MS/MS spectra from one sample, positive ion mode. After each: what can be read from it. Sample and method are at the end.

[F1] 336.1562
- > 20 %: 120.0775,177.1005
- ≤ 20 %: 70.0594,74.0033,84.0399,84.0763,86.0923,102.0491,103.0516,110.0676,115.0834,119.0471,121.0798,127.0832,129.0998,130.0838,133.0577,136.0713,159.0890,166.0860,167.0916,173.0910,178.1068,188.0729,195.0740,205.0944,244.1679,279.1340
Tentative composition C16H22N3O5+. Eluted at 1.5 min.

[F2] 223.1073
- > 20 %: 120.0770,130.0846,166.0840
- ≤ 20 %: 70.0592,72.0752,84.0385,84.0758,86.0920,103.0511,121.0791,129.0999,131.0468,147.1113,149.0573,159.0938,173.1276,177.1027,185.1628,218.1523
Composition C11H15N2O3+; not identified further. A better scan would help confirm this. Some main peaks are unassigned, so the spectrum may be mixed. Eluted at 1.5 min.

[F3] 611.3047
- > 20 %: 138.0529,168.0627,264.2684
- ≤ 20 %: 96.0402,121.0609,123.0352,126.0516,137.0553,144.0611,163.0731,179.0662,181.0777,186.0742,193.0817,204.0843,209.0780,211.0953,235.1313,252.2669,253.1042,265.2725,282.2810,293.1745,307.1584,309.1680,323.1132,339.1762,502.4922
Tentative composition C27H43N6O10+. This spectrum alone may not be enough to confirm it. (p = 0.63). Eluted at 11.0 min.
Assigned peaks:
- 264.2684 = C18H34N+
- 253.1042 = C9H13N6O3+
- 209.0780 = C7H9N6O2+
- 193.0817 = C6H13N2O5+
- 179.0662 = C5H11N2O5+
- 163.0731 = C6H7N6+
- 137.0553 = C3H9N2O4+
- 121.0609 = C3H9N2O3+

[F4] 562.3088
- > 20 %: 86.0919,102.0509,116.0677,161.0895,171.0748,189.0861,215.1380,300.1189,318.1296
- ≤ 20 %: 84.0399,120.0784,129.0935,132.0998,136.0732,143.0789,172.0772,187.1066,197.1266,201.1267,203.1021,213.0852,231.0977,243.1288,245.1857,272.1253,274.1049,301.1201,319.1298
C24H44N5O10+; most likely C24H43N5O10 as [M+H]+. No structure assigned. (p = 0.71). Eluted at 3.8 min.
Assigned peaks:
- 318.1296 = C12H20N3O7+
- 300.1189 = C12H18N3O6+
- 245.1857 = C12H25N2O3+
- 243.1288 = C6H19N4O6+
- 231.0977 = C9H15N2O5+
- 215.1380 = C10H19N2O3+
- 213.0852 = C7H11N5O3+•
- 203.1021 = C8H15N2O4+
- 201.1267 = C14H17O+
- 197.1266 = C8H15N5O+•
- 189.0861 = C7H13N2O4+
- 187.1066 = C8H15N2O3+
- 171.0748 = C5H9N5O2+•

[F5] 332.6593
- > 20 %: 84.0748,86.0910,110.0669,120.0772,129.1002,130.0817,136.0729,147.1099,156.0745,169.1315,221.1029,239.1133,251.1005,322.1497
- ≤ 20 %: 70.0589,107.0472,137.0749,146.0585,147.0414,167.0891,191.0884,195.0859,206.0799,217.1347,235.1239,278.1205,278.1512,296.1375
No confident match or formula. Eluted at 3.3 min.

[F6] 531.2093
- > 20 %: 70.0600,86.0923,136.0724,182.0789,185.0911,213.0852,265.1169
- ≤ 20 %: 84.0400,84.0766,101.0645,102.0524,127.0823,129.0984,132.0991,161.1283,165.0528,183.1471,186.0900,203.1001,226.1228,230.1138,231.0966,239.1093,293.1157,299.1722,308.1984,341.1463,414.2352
Tentative composition C25H31N4O9+. (p = 0.54). Eluted at 3.0 min.
Assigned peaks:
- 265.1169 = C13H17N2O4+
- 231.0966 = C9H15N2O5+
- 230.1138 = C9H16N3O4+
- 226.1228 = C15H16NO+
- 185.0911 = C8H13N2O3+
- 161.1283 = C7H17N2O2+
- 136.0724 = C3H10N3O3+

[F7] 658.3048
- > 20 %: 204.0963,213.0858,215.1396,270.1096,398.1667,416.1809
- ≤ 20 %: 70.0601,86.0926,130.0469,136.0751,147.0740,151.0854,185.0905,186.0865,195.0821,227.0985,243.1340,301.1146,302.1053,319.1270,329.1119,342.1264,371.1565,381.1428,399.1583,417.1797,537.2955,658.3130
[M+H]+ of C27H43N7O12; a weak lead is CC(C)CC(NC(=O)C(N)CCC(=O)O)C(=O)N1CCCC1C(=O)NC(CC(=O)O)C(=O)NCC(=O)NC(CCC(N)=O)C(=O)O or something close to it. (p = 0.51). Eluted at 2.9 min.
Candidates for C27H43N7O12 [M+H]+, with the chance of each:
- CC(C)CC(NC(=O)C(N)CCC(=O)O)C(=O)N1CCCC1C(=O)NC(CC(=O)O)C(=O)NCC(=O)NC(CCC(N)=O)C(=O)O 13%
- CCC(C)C(NC(=O)C(N)CCC(=O)O)C(=O)N1CCCC1C(=O)NC(CC(=O)O)C(=O)NCC(=O)NC(CCC(N)=O)C(=O)O (in silico) 6%
- not listed 81%
Assigned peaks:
- 416.1809 = C21H26N3O6+
- 371.1565 = C15H23N4O7+
- 329.1119 = C17H17N2O5+
- 301.1146 = C11H17N4O6+
- 270.1096 = C12H12N7O+
- 227.0985 = C5H15N4O6+
- 215.1396 = C10H19N2O3+
- 186.0865 = C7H12N3O3+
- 185.0905 = C6H11N5O2+•
- 136.0751 = C8H10NO+

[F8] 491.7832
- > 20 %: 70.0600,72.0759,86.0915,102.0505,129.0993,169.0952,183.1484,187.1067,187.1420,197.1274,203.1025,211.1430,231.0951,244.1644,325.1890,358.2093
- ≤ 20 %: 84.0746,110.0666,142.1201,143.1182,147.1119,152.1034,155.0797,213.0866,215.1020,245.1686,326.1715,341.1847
Fragments with one fitting formula: 147.1119 C6H15N2O2+, 143.1182 C7H15N2O+. Eluted at 3.3 min.

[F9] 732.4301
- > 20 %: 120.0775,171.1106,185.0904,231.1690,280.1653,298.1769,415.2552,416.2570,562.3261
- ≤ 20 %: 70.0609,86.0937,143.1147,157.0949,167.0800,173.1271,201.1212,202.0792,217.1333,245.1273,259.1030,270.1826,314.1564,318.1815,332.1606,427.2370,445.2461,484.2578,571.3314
C36H58N7O9+; most likely C36H57N7O9 as [M+H]+. No structure assigned. (p = 0.90). Eluted at 4.7 min.
Assigned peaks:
- 571.3314 = C27H47N4O9+
- 562.3261 = C33H44N3O5+
- 415.2552 = C19H35N4O6+
- 318.1815 = C17H24N3O3+
- 280.1653 = C14H22N3O3+
- 245.1273 = C14H17N2O2+
- 217.1333 = C13H17N2O+
- 185.0904 = C6H11N5O2+•
- 167.0800 = C6H9N5O+•

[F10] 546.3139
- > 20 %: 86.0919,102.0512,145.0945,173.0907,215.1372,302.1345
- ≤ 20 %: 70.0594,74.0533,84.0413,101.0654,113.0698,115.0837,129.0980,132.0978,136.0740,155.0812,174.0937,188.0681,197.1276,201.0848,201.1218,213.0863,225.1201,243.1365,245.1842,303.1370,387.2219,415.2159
Tentative composition C24H44N5O9+. (p = 0.65). Eluted at 3.8 min.
Assigned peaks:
- 387.2219 = C17H31N4O6+
- 302.1345 = C12H20N3O6+
- 213.0863 = C9H13N2O4+
- 201.0848 = C6H11N5O3+•
- 197.1276 = C10H17N2O2+
- 155.0812 = C7H11N2O2+

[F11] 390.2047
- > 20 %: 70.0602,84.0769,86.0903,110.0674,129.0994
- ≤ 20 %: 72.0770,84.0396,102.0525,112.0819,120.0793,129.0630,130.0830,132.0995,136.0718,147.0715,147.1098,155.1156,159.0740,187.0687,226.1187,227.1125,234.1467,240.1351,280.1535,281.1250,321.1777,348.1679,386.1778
Unassigned. Eluted at 2.9 min.

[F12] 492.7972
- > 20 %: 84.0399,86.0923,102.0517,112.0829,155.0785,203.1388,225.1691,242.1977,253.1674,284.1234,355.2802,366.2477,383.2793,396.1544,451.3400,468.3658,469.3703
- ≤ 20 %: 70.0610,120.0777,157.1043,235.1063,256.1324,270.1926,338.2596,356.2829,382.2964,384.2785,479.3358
No confident match or formula. Eluted at 4.4 min.

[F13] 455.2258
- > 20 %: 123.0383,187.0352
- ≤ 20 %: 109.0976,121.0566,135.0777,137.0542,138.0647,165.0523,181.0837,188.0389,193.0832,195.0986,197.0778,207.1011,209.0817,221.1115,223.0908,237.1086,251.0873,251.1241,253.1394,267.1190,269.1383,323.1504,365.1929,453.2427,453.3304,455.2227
Tentative composition C21H36NaO9+. A better scan would help confirm this. Eluted at 12.2 min.

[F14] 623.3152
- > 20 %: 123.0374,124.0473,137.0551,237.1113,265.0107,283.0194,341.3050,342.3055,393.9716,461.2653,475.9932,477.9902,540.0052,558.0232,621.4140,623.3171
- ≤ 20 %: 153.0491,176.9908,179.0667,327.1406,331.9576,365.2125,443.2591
Tentative composition C27H53NaO12P+. A better scan would help confirm this. Eluted at 8.4 min.

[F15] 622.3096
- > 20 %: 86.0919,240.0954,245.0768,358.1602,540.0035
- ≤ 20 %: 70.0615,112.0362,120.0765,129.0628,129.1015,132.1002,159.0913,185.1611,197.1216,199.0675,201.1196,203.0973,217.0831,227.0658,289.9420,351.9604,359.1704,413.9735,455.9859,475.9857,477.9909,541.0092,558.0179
C29H44N5O10+; most likely C29H43N5O10 as [M+H]+. No structure assigned. (p = 0.72). Eluted at 4.3 min.
Assigned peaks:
- 358.1602 = C15H24N3O7+
- 245.0768 = C9H13N2O6+
- 227.0658 = C9H11N2O5+
- 159.0913 = C10H11N2+

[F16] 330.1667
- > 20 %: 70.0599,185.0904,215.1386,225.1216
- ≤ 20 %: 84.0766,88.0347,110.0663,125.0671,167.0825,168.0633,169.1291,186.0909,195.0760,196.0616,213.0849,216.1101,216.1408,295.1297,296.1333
Tentative composition C14H24N3O6+. This ion alone may not settle the call. Eluted at 1.3 min.

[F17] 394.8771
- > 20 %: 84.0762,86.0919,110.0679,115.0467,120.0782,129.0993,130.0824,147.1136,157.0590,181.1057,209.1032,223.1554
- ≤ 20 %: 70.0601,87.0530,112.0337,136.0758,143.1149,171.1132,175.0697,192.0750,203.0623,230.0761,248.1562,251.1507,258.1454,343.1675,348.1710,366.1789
Fragments with one fitting formula: 136.0758 C8H10NO+. Eluted at 3.6 min.

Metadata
Source: Homo sapiens
MS platform: maXis
Clinical group: cystic fibrosis
Extract: ethyl acetate and methanol
Material: sputum
Method: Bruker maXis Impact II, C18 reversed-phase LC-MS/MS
Data set: Longitudinal CF Sputum Samples
